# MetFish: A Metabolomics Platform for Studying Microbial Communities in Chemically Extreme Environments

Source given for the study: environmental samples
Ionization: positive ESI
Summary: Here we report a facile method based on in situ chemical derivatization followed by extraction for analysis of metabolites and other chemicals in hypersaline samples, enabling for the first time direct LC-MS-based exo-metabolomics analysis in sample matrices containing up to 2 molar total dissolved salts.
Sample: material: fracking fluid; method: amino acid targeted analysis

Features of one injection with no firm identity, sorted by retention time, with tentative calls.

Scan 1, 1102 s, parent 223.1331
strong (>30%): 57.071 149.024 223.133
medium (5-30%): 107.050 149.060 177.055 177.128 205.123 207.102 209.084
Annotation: Best ion formula, uncertain: C13H19O3+.

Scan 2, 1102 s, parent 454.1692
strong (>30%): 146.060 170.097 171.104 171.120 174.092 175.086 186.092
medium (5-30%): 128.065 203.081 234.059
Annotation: Not annotated.

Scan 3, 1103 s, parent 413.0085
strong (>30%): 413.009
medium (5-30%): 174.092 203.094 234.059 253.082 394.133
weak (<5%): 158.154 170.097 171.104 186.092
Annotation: Tentative formulas, best first: C13H14N2NaO8S2+, score 0.12.

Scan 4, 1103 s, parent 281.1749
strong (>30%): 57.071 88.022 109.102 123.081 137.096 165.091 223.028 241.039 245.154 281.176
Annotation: Composition C16H25O4+; not identified further. Confidence 0.98.
Annotated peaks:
- 57.071 C4H9+
- 109.102 C8H13+ (C8H12O4 lost)
- 123.081 C8H11O+ (C8H14O3 lost)
- 137.096 C9H13O+ (C7H12O3 lost)
- 165.091 C10H13O2+ (C6H12O2 lost)
- 245.154 C16H21O2+ (2 H2O lost)
- 281.176 precursor

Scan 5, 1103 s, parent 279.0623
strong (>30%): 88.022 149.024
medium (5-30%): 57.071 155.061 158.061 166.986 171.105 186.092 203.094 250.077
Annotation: Best ion formula, uncertain: C13H15N2OS2+. Confidence 0.53.
Annotated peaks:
- 57.071 C4H9+
- 88.022 C3H6NS+ (C10H9NOS lost)
- 155.061 C10H7N2+ (C3H8OS2 lost)
- 158.061 C10H8NO+ (C3H7NS2 lost)
- 166.986 C7H5NS2+•
- 186.092 C12H12NO+ (CH3NS2 lost)

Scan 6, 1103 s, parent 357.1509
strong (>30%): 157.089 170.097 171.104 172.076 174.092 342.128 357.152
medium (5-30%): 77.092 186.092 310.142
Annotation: Not annotated.

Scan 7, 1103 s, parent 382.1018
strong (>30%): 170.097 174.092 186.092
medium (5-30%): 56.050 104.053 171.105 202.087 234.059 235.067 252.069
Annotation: Low-mass fragments fit 56.050 C3H6N+.

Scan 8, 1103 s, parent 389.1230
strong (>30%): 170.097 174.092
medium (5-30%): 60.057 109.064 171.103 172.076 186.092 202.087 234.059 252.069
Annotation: Unassigned.
